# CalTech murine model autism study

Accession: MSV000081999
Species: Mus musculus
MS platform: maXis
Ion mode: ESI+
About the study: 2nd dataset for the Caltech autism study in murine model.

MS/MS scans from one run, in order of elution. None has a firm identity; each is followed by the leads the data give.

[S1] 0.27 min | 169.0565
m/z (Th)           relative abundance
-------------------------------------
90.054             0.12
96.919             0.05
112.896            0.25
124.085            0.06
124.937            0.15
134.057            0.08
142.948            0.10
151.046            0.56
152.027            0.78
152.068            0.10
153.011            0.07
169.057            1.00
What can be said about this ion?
Precursor loses H2O to 151.046. Low-mass fragments fit 90.054 C3H8NO2+. Formula: undetermined. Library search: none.

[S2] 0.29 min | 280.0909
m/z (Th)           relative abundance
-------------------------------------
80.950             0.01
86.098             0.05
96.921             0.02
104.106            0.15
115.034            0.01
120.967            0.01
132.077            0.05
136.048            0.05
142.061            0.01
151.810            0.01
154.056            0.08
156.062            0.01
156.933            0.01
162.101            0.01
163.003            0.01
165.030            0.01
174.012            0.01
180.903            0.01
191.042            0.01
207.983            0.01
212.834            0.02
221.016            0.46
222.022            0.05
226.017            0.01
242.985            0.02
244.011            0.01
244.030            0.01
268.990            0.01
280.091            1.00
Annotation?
[M+Na]+ of C8H20NO6P; best candidate, uncertain: Glycero-3-phosphocholine, C[N+](C)(C)CCOP(=O)([O-])OCC(O)CO. Likely class: Glycerophospholipids.
Peak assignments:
104.106 = C5H14NO+ (C3H6NaO5P lost)
221.016 = C5H11NaO6P+ (C3H9N lost)
280.091 = C8H20NNaO6P+ precursor
Candidates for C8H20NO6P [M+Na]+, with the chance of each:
Glycero-3-phosphocholine, C[N+](C)(C)CCOP(=O)([O-])OCC(O)CO: 58%
beta-glycerylphosphocholine, C[N+](C)(C)CCOP(=O)([O-])OC(CO)CO: 9%
not listed: 33%

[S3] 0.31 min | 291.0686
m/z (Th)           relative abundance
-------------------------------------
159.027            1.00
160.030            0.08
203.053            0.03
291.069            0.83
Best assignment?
Likely Inosine, O=c1nc[nH]c2c1ncn2C1OC(CO)C(O)C1O (C10H12N4O5, [M+Na]+). Likely class: Purine nucleosides.
Peak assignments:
159.027 = C5H4N4NaO+ (C5H8O4 lost)
291.069 = C10H12N4NaO5+ precursor
Candidates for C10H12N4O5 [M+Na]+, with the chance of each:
Inosine, O=c1nc[nH]c2c1ncn2C1OC(CO)C(O)C1O: 74%
Allopurinol riboside, OCC1OC(n2ncc3c(O)ncnc32)C(O)C1O: 4%
not listed: 22%

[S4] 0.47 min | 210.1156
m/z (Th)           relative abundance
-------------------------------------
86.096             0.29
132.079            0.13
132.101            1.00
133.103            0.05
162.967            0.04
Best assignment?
Ranked ion formulas (unconfirmed): C8H20NO3S+, score 0.54. The first would be C8H19NO3S as [M+H]+. If C8H20NO3S+: peaks explained: 132.101 C6H14NO2+, 86.096 C5H12N+. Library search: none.

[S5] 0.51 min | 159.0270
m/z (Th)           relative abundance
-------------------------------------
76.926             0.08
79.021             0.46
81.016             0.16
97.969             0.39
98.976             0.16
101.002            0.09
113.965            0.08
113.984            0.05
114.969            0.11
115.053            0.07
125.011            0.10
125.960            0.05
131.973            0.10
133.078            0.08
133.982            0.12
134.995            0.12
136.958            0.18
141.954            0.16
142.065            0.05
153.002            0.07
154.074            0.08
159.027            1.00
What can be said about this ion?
Formula: undetermined. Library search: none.

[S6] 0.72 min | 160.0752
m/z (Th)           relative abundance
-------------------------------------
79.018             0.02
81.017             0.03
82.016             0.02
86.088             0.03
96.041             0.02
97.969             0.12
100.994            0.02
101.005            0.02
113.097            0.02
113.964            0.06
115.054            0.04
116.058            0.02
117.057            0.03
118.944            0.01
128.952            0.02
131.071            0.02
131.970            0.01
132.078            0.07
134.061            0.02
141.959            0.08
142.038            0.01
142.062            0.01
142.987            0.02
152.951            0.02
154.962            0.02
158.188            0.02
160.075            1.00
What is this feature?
Likely formula C10H9NO ([M+H]+, ion C10H10NO+).

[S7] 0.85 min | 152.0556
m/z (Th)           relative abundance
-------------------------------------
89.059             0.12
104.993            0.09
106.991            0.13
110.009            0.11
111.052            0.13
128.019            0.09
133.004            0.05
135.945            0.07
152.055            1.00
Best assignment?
Ion formula probably C5H6N5O+. A better scan would help confirm this.

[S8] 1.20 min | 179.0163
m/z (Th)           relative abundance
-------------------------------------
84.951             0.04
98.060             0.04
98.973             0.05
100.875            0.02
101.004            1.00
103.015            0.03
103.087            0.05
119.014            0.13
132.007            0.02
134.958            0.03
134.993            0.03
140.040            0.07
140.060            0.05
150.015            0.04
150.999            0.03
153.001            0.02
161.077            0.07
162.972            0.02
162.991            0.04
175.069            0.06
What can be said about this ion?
Ion formula probably C4H12NaO2S2+. A better scan would help confirm this.

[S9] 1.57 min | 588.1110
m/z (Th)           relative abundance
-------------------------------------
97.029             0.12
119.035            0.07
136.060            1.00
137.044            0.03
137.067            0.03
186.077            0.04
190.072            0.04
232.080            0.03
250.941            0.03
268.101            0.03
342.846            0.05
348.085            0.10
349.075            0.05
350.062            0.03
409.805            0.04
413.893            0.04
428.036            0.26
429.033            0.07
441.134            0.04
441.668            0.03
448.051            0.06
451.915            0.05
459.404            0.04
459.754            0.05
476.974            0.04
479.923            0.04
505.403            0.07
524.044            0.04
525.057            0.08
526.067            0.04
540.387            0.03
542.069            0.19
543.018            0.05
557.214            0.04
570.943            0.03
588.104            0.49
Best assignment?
Likely formula C17H27N5O14P2 ([M+H]+, ion C17H28N5O14P2+). Likely class: Purine nucleotides.
Peak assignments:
97.029 = C5H5O2+
119.035 = C5H3N4+
136.060 = C4H10NO4+
588.104 = C17H28N5O14P2+ precursor
Candidates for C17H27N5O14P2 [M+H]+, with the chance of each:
Nc1ncnc2c1ncn2C1OC(COP(=O)(O)CP(=O)(O)OC2OC(CO)C(O)C(O)C2O)C(O)C1O: 38%
Nc1ncnc2c1ncn2C1OC(COP(=O)(O)OP(=O)(O)OC2CC(CO)C(O)C(O)C2O)C(O)C1O: 20%
CCOC1OC(COP(=O)(O)OP(=O)(O)OCC2OC(n3cnc4c(N)ncnc43)C(O)C2O)C(O)C1O: 6%
not listed: 36%

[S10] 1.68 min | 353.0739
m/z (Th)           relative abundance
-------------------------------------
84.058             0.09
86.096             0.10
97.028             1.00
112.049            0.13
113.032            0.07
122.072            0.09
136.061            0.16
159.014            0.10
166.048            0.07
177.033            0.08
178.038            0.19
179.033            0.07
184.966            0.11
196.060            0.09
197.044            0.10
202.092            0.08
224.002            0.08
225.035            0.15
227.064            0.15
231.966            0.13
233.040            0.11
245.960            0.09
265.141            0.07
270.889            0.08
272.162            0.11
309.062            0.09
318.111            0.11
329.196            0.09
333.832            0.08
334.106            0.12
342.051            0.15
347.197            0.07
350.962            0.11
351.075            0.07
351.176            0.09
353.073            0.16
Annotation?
[M+NH4]+ of C11H14NO9P; best candidate, uncertain: nicotinate mononucleotide, O=C([O-])c1ccc[n+](C2OC(COP(=O)(O)O)C(O)C2O)c1.
Peak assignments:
86.096 = C5H12N+
97.028 = C5H5O2+
136.061 = C4H10NO4+
166.048 = C8H8NO3+ (C3H10NO6P lost)
179.033 = C9H7O4+ (C2H11N2O5P lost)
196.060 = C9H10NO4+ (C2H8NO5P lost)
197.044 = C9H9O5+ (C2H9N2O4P lost)
227.064 = C9H11N2O5+ (C2H7O4P lost)
353.073 = C11H18N2O9P+ precursor
Candidates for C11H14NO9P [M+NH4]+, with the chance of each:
nicotinate mononucleotide, O=C([O-])c1ccc[n+](C2OC(COP(=O)(O)O)C(O)C2O)c1: 58%
not listed: 42%

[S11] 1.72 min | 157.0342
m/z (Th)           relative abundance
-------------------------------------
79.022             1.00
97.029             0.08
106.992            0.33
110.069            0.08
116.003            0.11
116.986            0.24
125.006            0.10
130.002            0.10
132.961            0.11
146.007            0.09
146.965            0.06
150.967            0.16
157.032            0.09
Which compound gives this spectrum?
The ion is C4H13O2S2+. A better scan would help confirm this.

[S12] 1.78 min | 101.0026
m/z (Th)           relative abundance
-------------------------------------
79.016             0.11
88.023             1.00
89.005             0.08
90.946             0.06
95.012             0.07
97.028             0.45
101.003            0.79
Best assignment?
Formula: undetermined. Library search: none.

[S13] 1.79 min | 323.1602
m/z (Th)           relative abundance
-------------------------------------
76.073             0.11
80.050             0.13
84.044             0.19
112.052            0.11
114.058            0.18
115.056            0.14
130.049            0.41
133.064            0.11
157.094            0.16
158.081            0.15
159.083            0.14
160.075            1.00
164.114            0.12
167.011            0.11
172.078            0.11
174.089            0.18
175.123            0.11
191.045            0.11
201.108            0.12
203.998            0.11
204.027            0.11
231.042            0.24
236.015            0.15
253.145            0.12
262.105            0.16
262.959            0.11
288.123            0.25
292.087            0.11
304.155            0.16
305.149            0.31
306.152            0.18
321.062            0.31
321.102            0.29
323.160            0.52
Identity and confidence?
Ion formula probably C16H23N2O5+.
Peak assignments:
80.050 = C5H6N+
84.044 = C4H6NO+
130.049 = C5H8NO3+ (C11H15NO2 lost)
133.064 = C9H9O+ (C7H14N2O4 lost)
158.081 = C7H12NO3+ (C9H11NO2 lost)
160.075 = C10H10NO+ (C6H13NO4 lost)
174.089 = C11H12NO+ (C5H11NO4 lost)
175.123 = C11H15N2+ (C5H8O5 lost)
191.045 = C9H7N2O3+ (C7H16O2 lost)
262.105 = C14H16NO4+ (C2H7NO lost)
288.123 = C16H18NO4+ (H2O + NH3 lost)
305.149 = C16H21N2O4+ (H2O lost)
323.160 = C16H23N2O5+ precursor

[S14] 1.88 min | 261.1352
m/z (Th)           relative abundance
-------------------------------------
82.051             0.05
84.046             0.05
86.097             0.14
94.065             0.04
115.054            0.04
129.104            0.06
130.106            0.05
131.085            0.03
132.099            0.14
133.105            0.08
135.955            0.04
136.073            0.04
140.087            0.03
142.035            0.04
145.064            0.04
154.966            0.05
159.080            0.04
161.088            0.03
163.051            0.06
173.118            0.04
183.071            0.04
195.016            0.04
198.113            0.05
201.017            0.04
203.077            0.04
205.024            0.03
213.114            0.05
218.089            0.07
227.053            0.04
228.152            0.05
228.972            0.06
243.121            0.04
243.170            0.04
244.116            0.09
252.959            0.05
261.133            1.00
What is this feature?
Low-mass fragments fit 131.085 C10H11+, 115.054 C9H7+, 94.065 C6H8N+, 86.097 C5H12N+. Formula: undetermined. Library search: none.

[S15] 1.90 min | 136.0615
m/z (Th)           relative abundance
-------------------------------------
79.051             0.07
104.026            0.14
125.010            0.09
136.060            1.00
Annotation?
Ion formula probably C5H6N5+.

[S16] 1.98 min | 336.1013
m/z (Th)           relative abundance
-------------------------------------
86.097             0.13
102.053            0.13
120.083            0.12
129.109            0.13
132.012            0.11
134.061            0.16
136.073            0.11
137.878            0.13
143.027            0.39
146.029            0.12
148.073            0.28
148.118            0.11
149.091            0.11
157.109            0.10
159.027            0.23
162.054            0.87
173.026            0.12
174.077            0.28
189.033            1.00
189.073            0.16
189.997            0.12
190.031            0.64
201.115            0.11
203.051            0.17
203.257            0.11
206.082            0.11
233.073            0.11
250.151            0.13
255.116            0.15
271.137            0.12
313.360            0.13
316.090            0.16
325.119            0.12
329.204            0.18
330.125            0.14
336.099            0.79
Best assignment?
Likely formula C15H17N3O4S ([M+H]+, ion C15H18N3O4S+). Likely class: Carboxylic acids and derivatives. A better scan would help confirm this.
Peak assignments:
143.027 = C5H7N2OS+ (C10H11NO3 lost)
149.091 = C5H13N2O3+ (C10H5NOS lost)
159.027 = C4H5N3O4+•
162.054 = C9H8NO2+ (C6H10N2O2S lost)
173.026 = C7H9O3S+ (C8H9N3O lost)
189.073 = C12H13S+ (C3H5N3O4 lost)
190.031 = C10H8NOS+ (C5H10N2O3 lost)
201.115 = C13H15NO+•
203.051 = C12H11OS+ (C3H7N3O3 lost)
206.082 = C14H10N2+•
233.073 = C12H13N2OS+ (C3H5NO3 lost)
336.099 = C15H18N3O4S+ precursor
Candidates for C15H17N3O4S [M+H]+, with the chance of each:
O=C(O)CNC(=O)C1CSC(Cc2c[nH]c3ccc(O)cc23)N1 (in silico): 18%
not listed: 82%
